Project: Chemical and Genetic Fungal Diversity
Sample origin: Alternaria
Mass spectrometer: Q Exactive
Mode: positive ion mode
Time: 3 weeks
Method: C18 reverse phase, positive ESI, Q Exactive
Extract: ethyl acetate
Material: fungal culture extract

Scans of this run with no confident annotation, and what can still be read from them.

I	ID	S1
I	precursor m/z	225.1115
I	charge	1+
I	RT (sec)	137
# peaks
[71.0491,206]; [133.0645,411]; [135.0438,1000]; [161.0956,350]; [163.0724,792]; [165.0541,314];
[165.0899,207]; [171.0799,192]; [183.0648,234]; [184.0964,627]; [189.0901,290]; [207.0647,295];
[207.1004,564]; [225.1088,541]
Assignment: Mass differences fit H2O to 207.1004, 2 H2O to 189.0901, C3H6 to 183.0648, CH2O2 + H2O to 161.0956. Low-mass fragments fit 71.0491 C4H7O+.

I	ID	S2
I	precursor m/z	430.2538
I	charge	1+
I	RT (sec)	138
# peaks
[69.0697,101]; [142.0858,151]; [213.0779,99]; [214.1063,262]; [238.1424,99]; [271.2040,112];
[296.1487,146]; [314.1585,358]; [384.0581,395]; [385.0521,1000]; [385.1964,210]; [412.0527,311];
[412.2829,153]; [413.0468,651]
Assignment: Mass differences fit C2H7N to 385.1964. Low-mass fragments fit 142.0858 C7H12NO2+, 69.0697 C5H9+.

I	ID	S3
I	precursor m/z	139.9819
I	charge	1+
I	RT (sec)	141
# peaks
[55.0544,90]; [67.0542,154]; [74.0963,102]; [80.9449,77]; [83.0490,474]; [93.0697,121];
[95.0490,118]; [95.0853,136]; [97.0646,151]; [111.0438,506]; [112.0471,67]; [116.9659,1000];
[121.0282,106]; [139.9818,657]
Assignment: Unknown.

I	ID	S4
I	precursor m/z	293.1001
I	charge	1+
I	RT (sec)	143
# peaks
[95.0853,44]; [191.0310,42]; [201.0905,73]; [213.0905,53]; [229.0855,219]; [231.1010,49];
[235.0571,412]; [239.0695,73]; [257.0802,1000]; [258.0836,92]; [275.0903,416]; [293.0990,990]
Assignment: Mass differences fit H2O to 275.0903, 2 H2O to 257.0802, CH2O2 + H2O to 229.0855.

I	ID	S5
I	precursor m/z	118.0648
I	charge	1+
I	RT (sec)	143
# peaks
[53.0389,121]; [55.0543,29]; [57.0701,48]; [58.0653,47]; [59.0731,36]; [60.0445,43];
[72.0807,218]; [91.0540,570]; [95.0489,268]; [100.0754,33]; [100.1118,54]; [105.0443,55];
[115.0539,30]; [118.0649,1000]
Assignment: Ion formula probably C8H8N+. This scan alone may not settle the call. (p = 0.73).
Peak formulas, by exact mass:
- 53.0389 = C4H5+ (loss of C4H3N)
- 91.0540 = C7H7+ (loss of HCN)
- 118.0649 = precursor

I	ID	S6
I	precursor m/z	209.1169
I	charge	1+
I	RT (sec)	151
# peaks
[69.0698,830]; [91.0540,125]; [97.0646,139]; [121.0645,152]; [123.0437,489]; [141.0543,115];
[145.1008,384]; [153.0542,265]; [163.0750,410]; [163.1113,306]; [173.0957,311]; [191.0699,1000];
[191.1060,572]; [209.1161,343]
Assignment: Ion formula C12H17O3+; adduct and structure open. (p = 1.00).
Peak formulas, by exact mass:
- 69.0698 = C5H9+ (loss of C7H8O3)
- 91.0540 = C7H7+ (loss of C5H10O3)
- 97.0646 = C6H9O+ (loss of C6H8O2)
- 121.0645 = C8H9O+ (loss of C4H8O2)
- 123.0437 = C7H7O2+ (loss of C5H10O)
- 141.0543 = C7H9O3+ (loss of C5H8)
- 145.1008 = C11H13+ (loss of CH2O2 + H2O)
- 153.0542 = C8H9O3+ (loss of C4H8)
- 163.0750 = C10H11O2+ (loss of C2H6O)
- 163.1113 = C11H15O+ (loss of CH2O2)
- 173.0957 = C12H13O+ (loss of 2 H2O)
- 191.1060 = C12H15O2+ (loss of H2O)
- 209.1161 = precursor

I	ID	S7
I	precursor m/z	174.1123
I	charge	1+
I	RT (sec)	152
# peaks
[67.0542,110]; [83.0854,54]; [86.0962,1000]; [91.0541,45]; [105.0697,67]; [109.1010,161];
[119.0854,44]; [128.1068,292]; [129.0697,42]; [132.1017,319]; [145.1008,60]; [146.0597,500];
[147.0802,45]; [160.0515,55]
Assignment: [M+H]+ of C8H15NO3; a weak lead is N-acetyl-l-leucine, CC(=O)NC(CC(C)C)C(=O)O or something close to it. Class: Carboxylic acids and derivatives. (p = 0.60).
Candidates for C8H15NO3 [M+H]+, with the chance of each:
- N-acetyl-l-leucine, CC(=O)NC(CC(C)C)C(=O)O: 0.60
- N-Acetyl-allo-isoleucine, CCC(C)C(NC(C)=O)C(=O)O: 0.06
- N-acetyl-d-norleucine, CCCCC(NC(C)=O)C(=O)O: 0.06
- something else: 0.28
Peak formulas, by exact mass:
- 67.0542 = C5H7+ (loss of C3H9NO3)
- 83.0854 = C6H11+ (loss of C2H5NO3)
- 86.0962 = C5H12N+ (loss of C3H4O3)
- 91.0541 = C7H7+ (loss of CH9NO3)
- 128.1068 = C7H14NO+ (loss of CH2O2)
- 132.1017 = C6H14NO2+ (loss of C2H2O)

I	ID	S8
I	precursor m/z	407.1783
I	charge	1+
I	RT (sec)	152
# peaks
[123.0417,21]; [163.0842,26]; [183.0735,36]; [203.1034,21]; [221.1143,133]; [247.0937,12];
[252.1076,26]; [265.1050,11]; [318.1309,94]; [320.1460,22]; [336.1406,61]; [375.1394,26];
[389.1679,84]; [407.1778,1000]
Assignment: Candidate ion formulas, none certain: C18H28N2NaO7+ 0.48. Mass differences fit H2O to 389.1679.

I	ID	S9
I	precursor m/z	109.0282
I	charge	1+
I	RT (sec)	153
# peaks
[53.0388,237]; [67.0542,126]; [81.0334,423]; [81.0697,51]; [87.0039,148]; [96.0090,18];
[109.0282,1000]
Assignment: [M+H-H2O]+ of C6H6O3; a weak lead is 5-Hydroxymethyl-2-furancarboxaldehyde, O=Cc1ccc(CO)o1 or something close to it. (p = 0.55).
Candidates, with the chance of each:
- 5-Hydroxymethyl-2-furancarboxaldehyde, O=Cc1ccc(CO)o1 as [M+H-H2O]+: 0.27
- 1,4-benzoquinone, O=C1C=CC(=O)C=C1 as [M+H]+: 0.04
- something else: 0.69
Peak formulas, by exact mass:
- 53.0388 = C4H5+ (loss of C2O2)
- 81.0334 = C5H5O+ (loss of CO)
- 109.0282 = precursor

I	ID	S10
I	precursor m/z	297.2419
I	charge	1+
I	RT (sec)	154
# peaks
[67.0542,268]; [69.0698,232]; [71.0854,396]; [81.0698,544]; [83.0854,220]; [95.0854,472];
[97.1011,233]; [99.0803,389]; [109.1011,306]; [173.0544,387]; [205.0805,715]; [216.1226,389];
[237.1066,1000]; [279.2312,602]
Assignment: Ion formula C18H33O3+; adduct and structure open. (p = 1.00).
Peak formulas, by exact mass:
- 67.0542 = C5H7+
- 69.0698 = C5H9+
- 71.0854 = C5H11+
- 81.0698 = C6H9+
- 83.0854 = C6H11+
- 95.0854 = C7H11+
- 97.1011 = C7H13+
- 99.0803 = C6H11O+ (loss of C12H22O2)
- 109.1011 = C8H13+ (loss of C10H20O3)
- 279.2312 = C18H31O2+ (loss of H2O)

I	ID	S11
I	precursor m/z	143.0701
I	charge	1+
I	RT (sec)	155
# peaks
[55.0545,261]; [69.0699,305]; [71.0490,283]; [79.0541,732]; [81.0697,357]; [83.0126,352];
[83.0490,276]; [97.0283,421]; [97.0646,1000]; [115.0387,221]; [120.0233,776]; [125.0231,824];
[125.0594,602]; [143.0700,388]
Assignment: Ion C7H11O3+, likely [M+H]+ of C7H10O3; structure open. (p = 0.84).
Peak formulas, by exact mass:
- 55.0545 = C4H7+ (loss of C3H4O3)
- 69.0699 = C5H9+ (loss of C2H2O3)
- 71.0490 = C4H7O+ (loss of C3H4O2)
- 79.0541 = C6H7+ (loss of CH2O2 + H2O)
- 81.0697 = C6H9+ (loss of CH2O3)
- 83.0126 = C4H3O2+ (loss of C3H8O)
- 83.0490 = C5H7O+ (loss of C2H4O2)
- 97.0283 = C5H5O2+ (loss of C2H6O)
- 97.0646 = C6H9O+ (loss of CH2O2)
- 115.0387 = C5H7O3+ (loss of C2H4)
- 125.0594 = C7H9O2+ (loss of H2O)
- 143.0700 = precursor

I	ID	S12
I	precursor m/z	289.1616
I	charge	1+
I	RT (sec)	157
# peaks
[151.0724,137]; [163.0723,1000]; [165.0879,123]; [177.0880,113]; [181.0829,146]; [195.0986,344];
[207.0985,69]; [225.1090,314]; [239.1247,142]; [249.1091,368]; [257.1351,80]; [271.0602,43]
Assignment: Ion C10H21N6O4+, likely [M+H]+ of C10H20N6O4; structure open.

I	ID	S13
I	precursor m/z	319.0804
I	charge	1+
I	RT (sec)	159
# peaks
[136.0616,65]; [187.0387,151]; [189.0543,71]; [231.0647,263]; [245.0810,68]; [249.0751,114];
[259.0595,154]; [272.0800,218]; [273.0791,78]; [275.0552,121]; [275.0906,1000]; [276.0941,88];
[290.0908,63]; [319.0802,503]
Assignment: Ion C16H15O7+, likely [M+H]+ of C16H14O7; structure open. (p = 0.88).
Peak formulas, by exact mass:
- 187.0387 = C11H7O3+ (loss of C5H8O4)
- 189.0543 = C11H9O3+ (loss of C5H6O4)
- 231.0647 = C13H11O4+ (loss of C3H4O3)
- 245.0810 = C14H13O4+ (loss of C2H2O3)
- 249.0751 = C13H13O5+ (loss of C3H2O2)
- 259.0595 = C14H11O5+ (loss of C2H4O2)
- 275.0552 = C14H11O6+ (loss of C2H4O)
- 275.0906 = C15H15O5+ (loss of CO2)
- 319.0802 = precursor

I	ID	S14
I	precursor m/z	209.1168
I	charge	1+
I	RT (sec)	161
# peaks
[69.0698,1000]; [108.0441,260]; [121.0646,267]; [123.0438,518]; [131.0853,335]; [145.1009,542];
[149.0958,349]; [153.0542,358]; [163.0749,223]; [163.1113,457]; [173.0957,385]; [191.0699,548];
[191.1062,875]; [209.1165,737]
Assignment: Mass differences fit H2O to 191.1062, 2 H2O to 173.0957, CH2O2 to 163.1113, CH2O2 + H2O to 145.1009. Low-mass fragments fit 163.1113 C11H15O+, 153.0542 C8H9O3+, 149.0958 C10H13O+, 145.1009 C11H13+, 131.0853 C10H11+, 123.0438 C7H7O2+, 121.0646 C8H9O+, 69.0698 C5H9+.

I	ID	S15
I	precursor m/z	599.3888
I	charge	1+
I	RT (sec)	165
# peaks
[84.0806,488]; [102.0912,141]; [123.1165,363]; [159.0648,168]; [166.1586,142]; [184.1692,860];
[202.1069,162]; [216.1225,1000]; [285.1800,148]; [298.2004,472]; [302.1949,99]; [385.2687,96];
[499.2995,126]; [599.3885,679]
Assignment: Ion formula probably C31H55N2O9+. (p = 0.67).
Peak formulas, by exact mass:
- 84.0806 = C5H10N+
- 102.0912 = C5H12NO+
- 123.1165 = C9H15+
- 159.0648 = C7H11O4+
- 166.1586 = C11H20N+
- 184.1692 = C11H22NO+
- 202.1069 = C9H16NO4+
- 216.1225 = C10H18NO4+
- 285.1800 = C14H25N2O4+
- 298.2004 = C16H28NO4+
- 302.1949 = C15H28NO5+
- 385.2687 = C20H37N2O5+
- 499.2995 = C25H43N2O8+ (loss of C6H12O)
- 599.3885 = precursor
